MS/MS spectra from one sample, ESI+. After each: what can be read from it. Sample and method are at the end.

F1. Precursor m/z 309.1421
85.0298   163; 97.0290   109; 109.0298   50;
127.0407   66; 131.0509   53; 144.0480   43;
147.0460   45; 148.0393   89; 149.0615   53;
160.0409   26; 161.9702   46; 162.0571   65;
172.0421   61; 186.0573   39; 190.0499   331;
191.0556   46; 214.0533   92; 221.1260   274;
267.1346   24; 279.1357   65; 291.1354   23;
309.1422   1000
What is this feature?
Composition C13H22N2NaO5+; not identified further. This ion alone may not settle the call. Retention time: 86 s.

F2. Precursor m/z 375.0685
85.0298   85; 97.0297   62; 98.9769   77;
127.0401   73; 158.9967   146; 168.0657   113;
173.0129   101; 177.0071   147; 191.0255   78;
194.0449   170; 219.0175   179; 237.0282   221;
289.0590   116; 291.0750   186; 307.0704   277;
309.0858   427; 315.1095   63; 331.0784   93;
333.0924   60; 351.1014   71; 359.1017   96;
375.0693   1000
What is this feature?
Best ion formula, uncertain: C13H20KO10+. This ion alone may not settle the call. Some main peaks are unassigned, so the spectrum may be mixed. Retention time: 52 s.

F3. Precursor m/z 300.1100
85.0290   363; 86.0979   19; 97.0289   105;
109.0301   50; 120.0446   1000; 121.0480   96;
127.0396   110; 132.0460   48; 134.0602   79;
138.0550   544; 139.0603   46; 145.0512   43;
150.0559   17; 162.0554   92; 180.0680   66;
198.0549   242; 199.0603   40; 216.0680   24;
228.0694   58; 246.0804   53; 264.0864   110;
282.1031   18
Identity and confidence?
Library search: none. Formula candidates: C12H19N3O4P+ (80% of fragment height). Fragments with one fitting formula: 127.0396 C6H7O3+, 97.0289 C5H5O2+, 85.0290 C4H5O2+. Retention time: 83 s.

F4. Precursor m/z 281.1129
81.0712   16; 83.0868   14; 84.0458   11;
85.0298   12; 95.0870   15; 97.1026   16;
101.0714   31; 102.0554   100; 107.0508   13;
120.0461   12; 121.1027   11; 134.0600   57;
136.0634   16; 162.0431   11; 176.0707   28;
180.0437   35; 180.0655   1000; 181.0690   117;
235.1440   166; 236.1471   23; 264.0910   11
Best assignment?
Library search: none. Formula candidates: C13H17N2O5+ (50% of fragment height). Fragments with one fitting formula: 102.0554 C4H8NO2+. Retention time: 59 s.

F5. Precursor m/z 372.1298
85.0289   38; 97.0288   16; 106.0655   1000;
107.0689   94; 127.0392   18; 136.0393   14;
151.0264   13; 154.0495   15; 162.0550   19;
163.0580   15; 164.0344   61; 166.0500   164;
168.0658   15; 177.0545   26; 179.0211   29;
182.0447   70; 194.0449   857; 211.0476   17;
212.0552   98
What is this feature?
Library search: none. Formula candidates: C16H22NO9+ (92% of fragment height). If C16H22NO9+: main product ions: 212.0552 C9H10NO5+, 194.0449 C9H8NO4+, 182.0447 C8H8NO4+, 166.0500 C8H8NO3+, 164.0344 C8H6NO3+. Retention time: 75 s.

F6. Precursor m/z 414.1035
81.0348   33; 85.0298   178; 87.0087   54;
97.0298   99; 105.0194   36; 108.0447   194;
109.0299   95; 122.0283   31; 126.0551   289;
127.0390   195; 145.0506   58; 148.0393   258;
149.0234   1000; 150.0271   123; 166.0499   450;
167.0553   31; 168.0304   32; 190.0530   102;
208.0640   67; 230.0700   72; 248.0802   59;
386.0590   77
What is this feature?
Best ion formula, uncertain: C17H20NO11+. Confidence 0.69. Retention time: 62 s.
Peaks: m/z 87.0087 C3H3O3+ | m/z 108.0447 C6H6NO+ | m/z 126.0551 C6H8NO2+ | m/z 127.0390 C6H7O3+ | m/z 145.0506 C6H9O4+ | m/z 148.0393 C8H6NO2+ | m/z 149.0234 C8H5O3+ | m/z 166.0499 C8H8NO3+

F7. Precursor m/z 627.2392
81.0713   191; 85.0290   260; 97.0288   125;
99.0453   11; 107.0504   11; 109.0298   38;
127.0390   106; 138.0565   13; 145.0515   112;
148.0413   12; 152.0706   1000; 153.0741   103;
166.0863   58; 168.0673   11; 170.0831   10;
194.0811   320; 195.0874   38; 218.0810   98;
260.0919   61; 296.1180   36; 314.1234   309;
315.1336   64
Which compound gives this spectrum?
Best ion formula, uncertain: C28H39N2O14+. Confidence 0.51. Retention time: 68 s.
Peaks: m/z 85.0290 C4H5O2+ | m/z 97.0288 C5H5O2+ | m/z 127.0390 C6H7O3+ | m/z 152.0706 C8H10NO2+ | m/z 166.0863 C9H12NO2+ | m/z 194.0811 C10H12NO3+ | m/z 218.0810 C12H12NO3+ | m/z 260.0919 C14H14NO4+ | m/z 314.1234 C14H20NO7+ | m/z 315.1336 C17H19N2O4+

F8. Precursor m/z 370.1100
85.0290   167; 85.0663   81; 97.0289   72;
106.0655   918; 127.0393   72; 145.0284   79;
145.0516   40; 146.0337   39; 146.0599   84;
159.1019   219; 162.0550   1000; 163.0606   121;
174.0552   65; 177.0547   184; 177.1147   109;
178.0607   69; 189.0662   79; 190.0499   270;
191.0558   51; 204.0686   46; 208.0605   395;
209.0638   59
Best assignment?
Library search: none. Formula: undetermined. Fragments with one fitting formula: 127.0393 C6H7O3+, 106.0655 C7H8N+, 97.0289 C5H5O2+, 85.0290 C4H5O2+. Retention time: 77 s.

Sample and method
Source: Zea mays
Acquired on: Q-Exactive
Run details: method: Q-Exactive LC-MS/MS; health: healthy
Dataset: 3D-Maize I
Keywords: Maize, Metabolomics, LC-MS/MS
MassIVE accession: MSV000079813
